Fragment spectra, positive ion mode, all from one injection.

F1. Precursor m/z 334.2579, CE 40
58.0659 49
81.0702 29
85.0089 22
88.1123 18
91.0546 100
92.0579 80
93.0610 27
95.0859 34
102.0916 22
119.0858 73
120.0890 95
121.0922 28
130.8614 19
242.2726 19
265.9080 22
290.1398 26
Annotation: Ion formula probably C17H36NO5+. This ion alone may not settle the call. The spectrum may be mixed. RT 0.7 min.

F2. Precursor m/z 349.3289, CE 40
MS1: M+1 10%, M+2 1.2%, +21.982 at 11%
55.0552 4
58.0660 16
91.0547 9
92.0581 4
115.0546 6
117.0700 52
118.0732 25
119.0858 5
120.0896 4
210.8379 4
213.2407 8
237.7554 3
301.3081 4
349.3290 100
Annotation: Ion formula C23H42NO+; adduct and structure open. Likely class: Benzene and substituted derivatives. What was isolated is the M+1 isotope of that ion. RT 0.8 min.

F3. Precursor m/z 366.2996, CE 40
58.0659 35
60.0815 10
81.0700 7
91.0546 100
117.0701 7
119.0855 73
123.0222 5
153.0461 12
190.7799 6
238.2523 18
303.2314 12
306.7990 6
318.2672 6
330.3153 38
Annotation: Low-mass fragments fit 119.0855 C9H11+, 117.0701 C9H9+, 91.0546 C7H7+, 81.0700 C6H9+, 60.0815 C3H10N+, 58.0659 C3H8N+. Commonly read as 91.0546 (benzyl or tropylium), though other structures fit. No confident formula. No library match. The spectrum may be mixed. RT 0.9 min.

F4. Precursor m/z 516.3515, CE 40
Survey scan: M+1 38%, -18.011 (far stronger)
57.0707 10 C4H9+
60.0816 2
69.0706 2
71.0862 8 C5H11+
85.1016 5 C6H13+
86.0970 3
89.0601 3
91.0546 6 C7H7+
93.0704 4 C7H9+
102.1278 2
103.0393 100 C4H7O3+
104.1073 11
121.0648 16 C8H9O+
133.0857 3
133.1011 13 C10H13+
135.0804 2
147.0650 4
147.0806 3
149.0962 4 C10H13O+
165.0905 7 C10H13O2+
171.1022 3
189.1120 3
209.1169 7 C12H17O3+
235.1181 2
247.2053 5 C17H27O+
291.2300 5
373.1850 10 C18H29O8+
516.3523 4 precursor
Annotation: Likely formula C27H46O8 ([M+NH4]+, ion C27H50NO8+). RT 1.3 min.
Structure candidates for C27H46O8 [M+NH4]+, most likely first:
- CCCCCCCCCc1ccc(OCCOCCOCCOCCOCCOCC(=O)O)cc1, p=0.32
- CCCCCCC(C)(C)c1ccc(OCCOCCOCCOCCOCCOCC(=O)O)cc1 (in silico), p=0.06
- CCC(C)CCC(CC)c1ccc(OCCOCCOCCOCCOCCOCC(=O)O)cc1, p=0.04
- something else, p=0.58

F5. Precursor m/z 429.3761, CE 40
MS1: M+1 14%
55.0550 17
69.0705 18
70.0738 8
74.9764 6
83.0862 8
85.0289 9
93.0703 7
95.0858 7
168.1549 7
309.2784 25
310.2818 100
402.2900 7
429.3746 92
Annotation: Low-mass fragments fit 95.0858 C7H11+, 93.0703 C7H9+, 85.0289 C4H5O2+, 83.0862 C6H11+, 69.0705 C5H9+, 55.0550 C4H7+. No confident formula. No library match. RT 1.5 min.

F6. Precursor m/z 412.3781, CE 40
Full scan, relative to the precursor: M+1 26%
55.0550 2
57.0707 12 C4H9+
59.0495 1
62.0608 14 C2H8NO+
65.9232 1
67.0549 5 C5H7+
69.0705 2
71.0860 3 C5H11+
72.0813 5 C4H10N+
73.8901 2
81.0703 6 C6H9+
83.0861 3 C6H11+
84.0814 8 C5H10N+
85.0293 2 C4H5O2+
85.0653 13 C5H9O+
88.1124 3 C5H14N+
95.0857 3 C7H11+
102.0917 21 C5H12NO+
123.1168 4 C9H15+
220.7986 2
223.0965 2
255.2312 43 C16H31O2+
272.2583 4 C16H34NO2+
312.2891 33 C19H38NO2+
324.3255 9 C21H42NO+
395.3994 4
402.4436 2
412.3774 100 precursor
Annotation: Ion formula probably C25H50NO3+. RT 1.5 min.

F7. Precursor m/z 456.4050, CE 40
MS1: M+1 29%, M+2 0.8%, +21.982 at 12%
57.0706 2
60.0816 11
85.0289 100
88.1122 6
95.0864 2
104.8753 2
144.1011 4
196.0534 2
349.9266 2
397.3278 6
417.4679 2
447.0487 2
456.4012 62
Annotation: Candidate ion formulas, none certain: C27H54NO4+ 0.90. Under C27H54NO4+: main product ions: 88.1122 C5H14N+, 85.0289 C4H5O2+, 60.0816 C3H10N+. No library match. RT 2.6 min.

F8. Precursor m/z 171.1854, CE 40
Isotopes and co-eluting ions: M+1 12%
55.0551 5 C4H7+
72.0451 8
72.0815 8 C4H10N+
83.0862 2
89.0715 7
100.1124 100 C6H14N+
111.0920 1
128.1435 4 C8H18N+
142.1465 1
171.1856 4 precursor
Annotation: Likely formula C10H22N2 ([M+H]+, ion C10H23N2+). RT 3.0 min.

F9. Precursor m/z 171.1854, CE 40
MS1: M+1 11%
55.0551 5 C4H7+
72.0451 8
72.0815 8 C4H10N+
83.0860 2
89.0714 7
100.1124 100 C6H14N+
111.0918 1
128.1433 5 C8H18N+
142.1461 1
171.1852 3 precursor
Annotation: Likely formula C10H22N2 ([M+H]+, ion C10H23N2+). RT 4.1 min.

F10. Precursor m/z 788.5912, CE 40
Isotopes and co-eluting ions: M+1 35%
60.0817 7 C3H10N+
67.0549 4
71.0735 3
79.0549 3
81.0703 3
86.0969 28 C5H12N+
91.0547 3
93.0699 2
95.0860 3
98.9846 5 H4O4P+
104.1074 1
124.9999 17 C2H6O4P+
172.0500 1
184.0730 100
185.0763 1
231.9567 2
268.9375 1
344.0085 1
647.4992 5 C36H72O7P+
730.5313 2
Annotation: Ion formula probably C42H83N3O8P+. RT 5.5 min.

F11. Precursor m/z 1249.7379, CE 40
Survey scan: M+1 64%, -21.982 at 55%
170.7925 1
184.0737 1
185.0424 1
200.7604 1
226.0685 4 C8H13NNaO5+
347.0926 3
365.1044 4
388.1192 4
527.1628 1
574.4072 1
574.7583 1
719.2673 1
722.5538 10
884.6023 46
1046.6465 3
1249.7356 100 precursor
Annotation: Tentatively CCCCCCCCCCCCCC=CC(O)C(COC1OC(CO)C(OC2OC(CO)C(OC3OC(CO)C(O)C(O)C3NC(C)=O)C(OC3OC(CO)C(O)C(O)C3O)C2O)C(O)C1O)NC(=O)CCCCCCCCCCCCCCC or a related isomer (C60H110N2O23, [M+Na]+). Likely class: Sphingolipids. RT 5.6 min.

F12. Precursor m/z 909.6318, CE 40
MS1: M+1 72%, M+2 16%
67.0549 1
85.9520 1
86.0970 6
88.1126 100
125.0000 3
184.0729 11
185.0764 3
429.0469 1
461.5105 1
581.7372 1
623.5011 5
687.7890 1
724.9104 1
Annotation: Low-mass fragments fit 88.1126 C5H14N+, 86.0970 C5H12N+. No confident formula. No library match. RT 5.6 min.

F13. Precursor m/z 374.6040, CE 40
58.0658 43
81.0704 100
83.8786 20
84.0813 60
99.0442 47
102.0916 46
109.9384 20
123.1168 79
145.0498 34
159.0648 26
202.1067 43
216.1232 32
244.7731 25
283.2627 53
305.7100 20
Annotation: Low-mass fragments fit 123.1168 C9H15+, 84.0813 C5H10N+, 81.0704 C6H9+, 58.0658 C3H8N+. Commonly read as 84.0813 (lysine or pipecolate immonium), though other structures fit. No confident formula. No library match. RT 6.3 min.

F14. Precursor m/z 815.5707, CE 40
60.0815 8 C3H10N+
71.0734 6
79.0545 4 C6H7+
86.0971 29 C5H12N+
91.0549 4
98.9846 7 H4O4P+
106.0889 3
124.9996 20
184.0731 100 C5H15NO4P+
185.0759 15
230.9481 3
250.9335 4
553.3772 4
605.8688 4
674.5187 4 C44H68NO4+
725.5292 4
754.2629 4
Annotation: Ion formula probably C47H80N2O7P+. This ion alone may not settle the call. RT 6.4 min.

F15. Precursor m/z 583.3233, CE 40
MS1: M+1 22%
57.0343 4 C3H5O+
57.0708 30 C4H9+
67.0549 13 C5H7+
69.0706 7 C5H9+
69.0926 5
69.0958 5
71.0861 12 C5H11+
81.0340 7 C5H5O+
81.0705 15 C6H9+
85.1019 8 C6H13+
95.0860 18 C7H11+
97.1015 11 C7H13+
98.9846 64 H4O4P+
109.1017 10 C8H13+
111.1164 3
155.0103 100 C3H8O5P+
267.2690 6 C18H35O+
294.2781 3
317.0635 8 C9H18O10P+
341.3045 81 C21H41O3+
361.7745 4
421.2687 11
429.3222 5 C24H45O6+
511.3397 4 C25H52O8P+
565.3076 5
Annotation: Probably LPI 18:0, C27H53O12P, as [M+H-H2O]+. RT 6.7 min.

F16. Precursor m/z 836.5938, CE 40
67.0550 18 C5H7+
69.0706 4 C5H9+
71.0862 8 C5H11+
79.0548 16 C6H7+
81.0704 14 C6H9+
83.0861 3
85.1017 4
86.0970 3
88.0398 5
91.0547 24 C7H7+
93.0703 10 C7H9+
95.0859 13 C7H11+
97.1015 2
98.9845 3
105.0701 11 C8H9+
107.0857 3
109.1014 5 C8H13+
117.0700 8 C9H9+
119.0856 6 C9H11+
129.0699 4 C10H9+
131.0854 7 C10H11+
133.1010 2
143.0853 3
145.1010 4
184.0731 9
341.3040 6 C21H41O3+
398.2675 3
651.5338 100
Annotation: Ion formula probably C40H86NO16+. This spectrum alone may not be enough to confirm it. The spectrum may be mixed. RT 6.8 min.

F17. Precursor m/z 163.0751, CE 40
105.0338 100 C7H5O+
107.0863 6 C8H11+
122.0594 5
163.0753 19 precursor
Annotation: Likely formula C10H10O2 ([M+H]+, ion C10H11O2+). RT 7.0 min.
Structure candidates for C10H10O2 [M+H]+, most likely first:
- Allyl benzoate, C=CCOC(=O)c1ccccc1, p=0.33
- Benzoylacetone, CC(=O)CC(=O)c1ccccc1, p=0.09
- something else, p=0.58

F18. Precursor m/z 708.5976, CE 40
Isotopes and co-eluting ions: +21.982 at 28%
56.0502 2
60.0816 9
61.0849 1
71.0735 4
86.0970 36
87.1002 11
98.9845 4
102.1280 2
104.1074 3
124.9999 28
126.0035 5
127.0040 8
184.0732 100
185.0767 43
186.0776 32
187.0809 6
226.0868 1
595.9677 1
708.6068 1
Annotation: Low-mass fragments fit 127.0040 C5H3O4+, 86.0970 C5H12N+, 60.0816 C3H10N+. No confident formula. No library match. RT 7.0 min.

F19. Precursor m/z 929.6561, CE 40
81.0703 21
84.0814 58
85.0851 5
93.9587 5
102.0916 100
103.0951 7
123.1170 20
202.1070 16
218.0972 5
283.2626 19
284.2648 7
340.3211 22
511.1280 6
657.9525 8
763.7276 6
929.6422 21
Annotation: Low-mass fragments fit 123.1170 C9H15+, 84.0814 C5H10N+, 81.0703 C6H9+. Commonly read as 84.0814 (lysine or pipecolate immonium), though other structures fit. No confident formula. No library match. RT 7.1 min.

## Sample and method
Source: Mus musculus
MS platform: Thermo Q Exactive Plus Orbitrap
Time: 3 days post-surgery
Material: heart
Treatment: transverse aortic constriction
Method: positive ion mode, reversed phase C18
Genotype: Fgf21 floxed control (wild type)
This injection: surgery: TAC
Project: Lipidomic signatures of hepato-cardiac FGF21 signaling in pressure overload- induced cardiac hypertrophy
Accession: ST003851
